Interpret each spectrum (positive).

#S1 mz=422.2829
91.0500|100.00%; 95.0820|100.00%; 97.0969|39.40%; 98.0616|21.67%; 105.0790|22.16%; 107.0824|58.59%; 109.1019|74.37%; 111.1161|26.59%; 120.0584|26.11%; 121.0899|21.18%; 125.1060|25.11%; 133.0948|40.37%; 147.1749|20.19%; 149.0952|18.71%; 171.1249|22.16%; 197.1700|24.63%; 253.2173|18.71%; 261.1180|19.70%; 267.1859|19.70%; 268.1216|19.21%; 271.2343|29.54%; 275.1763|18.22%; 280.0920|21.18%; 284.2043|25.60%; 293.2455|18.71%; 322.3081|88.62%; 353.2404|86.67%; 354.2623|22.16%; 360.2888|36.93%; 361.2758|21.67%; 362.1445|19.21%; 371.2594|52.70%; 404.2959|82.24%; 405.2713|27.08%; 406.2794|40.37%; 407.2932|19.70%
Small ions: 133.0948 C5H13N2O2+, 111.1161 C8H15+, 109.1019 C8H13+. No formula scored well. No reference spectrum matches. It comes off at 1348 s.

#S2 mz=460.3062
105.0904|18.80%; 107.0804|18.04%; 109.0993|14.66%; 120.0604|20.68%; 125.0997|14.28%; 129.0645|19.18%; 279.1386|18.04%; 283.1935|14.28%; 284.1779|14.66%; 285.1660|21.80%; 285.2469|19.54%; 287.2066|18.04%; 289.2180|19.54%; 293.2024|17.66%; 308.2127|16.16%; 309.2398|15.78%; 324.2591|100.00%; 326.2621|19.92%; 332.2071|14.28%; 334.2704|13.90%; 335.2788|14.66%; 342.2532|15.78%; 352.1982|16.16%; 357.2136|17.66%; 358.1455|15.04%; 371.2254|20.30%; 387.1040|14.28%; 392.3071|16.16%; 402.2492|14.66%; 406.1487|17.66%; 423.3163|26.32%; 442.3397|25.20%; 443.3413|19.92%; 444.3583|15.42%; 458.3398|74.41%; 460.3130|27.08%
Small ions: 105.0904 C5H13O2+. No formula scored well. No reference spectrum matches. It comes off at 1351 s.

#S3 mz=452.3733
91.0485|2.18%; 95.0811|5.35%; 96.0816|3.25%; 105.0734|3.11%; 107.0823|7.35%; 109.0985|4.39%; 111.0821|2.93%; 119.0842|4.78% C9H11+; 127.1028|2.18%; 283.2276|8.25% C17H31O3+; 293.2274|4.00%; 363.2985|4.53%; 381.3142|100.00% C27H41O+ loss of H9NO3; 382.3206|28.12%; 383.3196|2.39%; 399.3248|45.43% C27H43O2+ loss of 2 H2O + NH3; 400.3310|9.46%; 414.2848|2.36%; 418.2536|2.18%; 450.2803|2.60%
Best ion formula, uncertain: C27H50NO4+. It comes off at 1356 s.
Possible structures for C27H46O4 [M+NH4]+ (probability): 7alpha,12alpha,24-trihydroxy-5beta-cholestan-3-one, CC(C)C(O)CCC(C)C1CCC2C3C(O)CC4CC(=O)CCC4(C)C3CC(O)C12C: 4%; 5alpha-Cholest-25-ene-3alpha,7alpha,12alpha,26-tetrol, CC(=CO)CCCC(C)C1CCC2C3C(O)CC4CC(O)CCC4(C)C3CC(O)C12C: 4%; 3alpha,12alpha,25-Trihydroxy-5beta-cholestan-7-one, CC(CCCC(C)(C)O)C1CCC2C3C(=O)CC4CC(O)CCC4(C)C3CC(O)C12C: 3%; something else: 89%

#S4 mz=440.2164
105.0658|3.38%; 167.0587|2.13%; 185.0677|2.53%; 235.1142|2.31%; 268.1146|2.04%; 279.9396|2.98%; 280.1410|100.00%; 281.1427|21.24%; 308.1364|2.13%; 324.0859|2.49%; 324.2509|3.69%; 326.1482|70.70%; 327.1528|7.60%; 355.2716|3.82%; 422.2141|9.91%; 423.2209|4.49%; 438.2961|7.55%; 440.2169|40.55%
Ranked ion formulas (unconfirmed): C24H30N3O5+ 0.10. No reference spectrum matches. It comes off at 1361 s.

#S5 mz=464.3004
91.0512|11.25%; 95.0808|5.09%; 102.0512|30.64%; 109.1037|2.87%; 110.0600|2.51%; 120.0630|47.92% C4H10NO3+; 137.0593|2.02%; 282.2405|4.97% C17H32NO2+; 310.2379|19.02% C18H32NO3+; 311.2356|5.80% C22H31O+; 328.2466|100.00% C18H34NO4+; 329.2485|17.24%; 330.2530|3.11%; 364.2380|2.00%; 446.2820|2.95%; 462.2028|5.12%
Best ion formula, uncertain: C26H42NO6+. It comes off at 1362 s.

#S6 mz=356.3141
95.0524|3.15%; 96.0862|3.49%; 97.0700|3.83%; 104.0656|3.23%; 105.0732|6.04%; 110.0967|3.49%; 111.0381|4.17%; 119.0815|4.09%; 121.0982|8.17%; 131.0784|4.09%; 145.0924|3.41%; 153.1020|3.74%; 158.1035|3.83%; 259.1755|3.49%; 263.2213|4.43%; 265.1623|3.74%; 270.0965|3.92%; 275.1078|3.83%; 277.0405|3.83%; 296.3174|6.30%; 299.2481|3.83%; 310.1758|4.25%; 312.2547|4.25% C18H34NO3+ loss of C3H8; 313.7797|3.41%; 319.2300|5.11%; 320.2936|3.83%; 321.2937|5.11%; 323.2041|5.45%; 324.3258|5.36%; 337.2477|5.79%; 338.0377|3.23%; 338.3035|100.00% C21H40NO2+ loss of H2O; 339.3044|18.73%; 340.2977|7.57%; 341.2503|3.83%; 354.2460|4.00%
Best ion formula, uncertain: C21H42NO3+. It comes off at 1364 s.

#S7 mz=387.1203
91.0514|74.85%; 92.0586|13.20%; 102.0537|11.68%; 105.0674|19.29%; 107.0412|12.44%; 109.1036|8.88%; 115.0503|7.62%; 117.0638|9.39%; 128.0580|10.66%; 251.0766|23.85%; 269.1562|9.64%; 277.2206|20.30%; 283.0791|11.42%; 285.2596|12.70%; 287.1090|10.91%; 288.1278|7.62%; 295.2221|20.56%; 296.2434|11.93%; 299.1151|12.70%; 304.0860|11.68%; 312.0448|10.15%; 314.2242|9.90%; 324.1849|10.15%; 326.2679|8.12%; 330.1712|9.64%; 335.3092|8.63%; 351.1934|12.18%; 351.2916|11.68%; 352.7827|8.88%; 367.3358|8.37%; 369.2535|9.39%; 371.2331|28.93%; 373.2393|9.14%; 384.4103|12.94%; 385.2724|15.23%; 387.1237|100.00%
Small ions: 117.0638 C4H9N2O2+, 102.0537 C4H8NO2+. No formula scored well. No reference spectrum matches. It comes off at 1371 s.

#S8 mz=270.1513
48.0056|2.82%; 91.0511|6.78%; 97.0085|4.73% C5H5S+; 97.0633|2.90%; 98.0042|3.74%; 99.0207|21.12%; 100.0258|2.40%; 107.1039|2.90%; 113.0321|9.11%; 113.9066|2.33%; 114.0237|3.11%; 126.0364|100.00% C6H8NS+; 127.0441|19.63%; 270.1509|93.85% C14H24NO2S+ precursor
C14H24NO2S+; most likely C14H23NO2S as [M+H]+. No structure assigned. It comes off at 1389 s.
Possible structures for C14H23NO2S [M+H]+ (probability): CCCCCCCC(=O)OCCc1scnc1C: 30%; something else: 70%

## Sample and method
Organism or sample type: Bacteria (unidentified marine isolate)
MS platform: micrOTOF-Q II
Preparation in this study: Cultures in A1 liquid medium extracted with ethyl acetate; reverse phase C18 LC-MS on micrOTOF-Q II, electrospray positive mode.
Sample metadata: material: bacterial culture extract; medium: A1 liquid medium; extract: ethyl acetate; method: C18 reverse phase, ESI positive, micrOTOF-Q II; insecticidal activity class: C
Title: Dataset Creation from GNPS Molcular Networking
Tags: Marine, Bacteria
Accession: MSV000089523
